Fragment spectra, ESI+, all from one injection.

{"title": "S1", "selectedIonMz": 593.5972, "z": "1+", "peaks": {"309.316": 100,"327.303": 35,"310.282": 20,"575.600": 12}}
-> Likely CCCCCCCCCCCCCCCCCC(=O)NCCNC(=O)CCCCCCCCCCCCCCCCC or a close isomer (C38H76N2O2, [M+H]+). This scan alone may not settle the call. (p = 0.71). It comes off at 3391 s.
Possible structures for C38H76N2O2 [M+H]+ (probability): CCCCCCCCCCCCCCCCCC(=O)NCCNC(=O)CCCCCCCCCCCCCCCCC 0.71 | something else 0.29
Peak formulas, by exact mass: m/z 309.316 C21H41O+

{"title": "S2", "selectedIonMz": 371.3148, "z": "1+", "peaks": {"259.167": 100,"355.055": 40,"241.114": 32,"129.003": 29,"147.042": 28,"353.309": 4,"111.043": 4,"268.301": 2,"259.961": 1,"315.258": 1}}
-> Composition C22H43O4+; not identified further. This scan alone may not settle the call. Much of the strong signal is not assigned to this ion. It comes off at 3397 s.

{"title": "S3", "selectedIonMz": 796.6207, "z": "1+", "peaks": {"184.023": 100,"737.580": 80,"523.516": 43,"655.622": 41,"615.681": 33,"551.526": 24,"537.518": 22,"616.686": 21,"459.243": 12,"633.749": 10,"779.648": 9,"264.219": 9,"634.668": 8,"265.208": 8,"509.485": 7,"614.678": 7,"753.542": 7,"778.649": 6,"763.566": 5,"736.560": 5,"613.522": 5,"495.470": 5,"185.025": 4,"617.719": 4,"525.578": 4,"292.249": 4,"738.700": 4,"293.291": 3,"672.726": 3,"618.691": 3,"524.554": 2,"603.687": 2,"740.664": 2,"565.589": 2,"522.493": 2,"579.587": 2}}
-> Ion formula probably C46H87NO7P+. It comes off at 3509 s.

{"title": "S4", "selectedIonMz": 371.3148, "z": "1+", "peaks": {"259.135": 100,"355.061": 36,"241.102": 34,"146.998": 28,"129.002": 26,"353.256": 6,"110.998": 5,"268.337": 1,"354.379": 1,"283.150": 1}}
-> Composition C22H43O4+; not identified further. This scan alone may not settle the call. Much of the strong signal is not assigned to this ion. It comes off at 3514 s.

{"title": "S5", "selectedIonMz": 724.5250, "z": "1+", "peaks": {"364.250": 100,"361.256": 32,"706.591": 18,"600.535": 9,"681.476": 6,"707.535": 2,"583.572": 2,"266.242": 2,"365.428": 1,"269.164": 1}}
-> Composition C41H75NO7P+; not identified further. This scan alone may not settle the call. It comes off at 3531 s.

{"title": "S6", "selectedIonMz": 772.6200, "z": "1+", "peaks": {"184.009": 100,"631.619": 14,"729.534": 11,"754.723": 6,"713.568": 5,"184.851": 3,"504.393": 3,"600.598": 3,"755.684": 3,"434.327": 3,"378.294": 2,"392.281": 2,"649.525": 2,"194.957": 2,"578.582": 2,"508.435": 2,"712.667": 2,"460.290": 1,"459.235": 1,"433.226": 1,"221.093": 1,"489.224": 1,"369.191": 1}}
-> Ion formula probably C44H87NO7P+. It comes off at 3568 s.

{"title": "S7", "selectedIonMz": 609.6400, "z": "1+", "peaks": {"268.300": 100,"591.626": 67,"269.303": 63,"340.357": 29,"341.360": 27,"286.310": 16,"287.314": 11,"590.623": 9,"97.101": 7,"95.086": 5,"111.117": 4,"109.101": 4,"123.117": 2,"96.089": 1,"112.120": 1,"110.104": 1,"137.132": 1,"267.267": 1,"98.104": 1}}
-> Fragments with one fitting formula: 97.101 C7H13+, 95.086 C7H11+. No formula scored well. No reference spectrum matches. It comes off at 3622 s.

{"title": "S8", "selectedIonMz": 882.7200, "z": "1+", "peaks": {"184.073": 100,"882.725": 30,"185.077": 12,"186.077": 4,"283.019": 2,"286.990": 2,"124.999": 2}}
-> Probably PC O-44:4, C52H98NO7P, as [M+H]+. The selected precursor is its M+2 isotope peak. (p = 0.76). It comes off at 3664 s.

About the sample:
Sample origin: Homo sapiens
Instrument: LTQ Orbitrap Velos
Preparation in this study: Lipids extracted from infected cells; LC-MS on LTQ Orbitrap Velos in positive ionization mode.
Sample: material: cells; treatment: mock infection; method: lipidomics, positive ionization, LTQ Orbitrap Velos; dose: MOI 5; time: 12 h post-infection; strain: 2B4
Study: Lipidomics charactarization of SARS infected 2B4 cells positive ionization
Tags: proteomics
Repository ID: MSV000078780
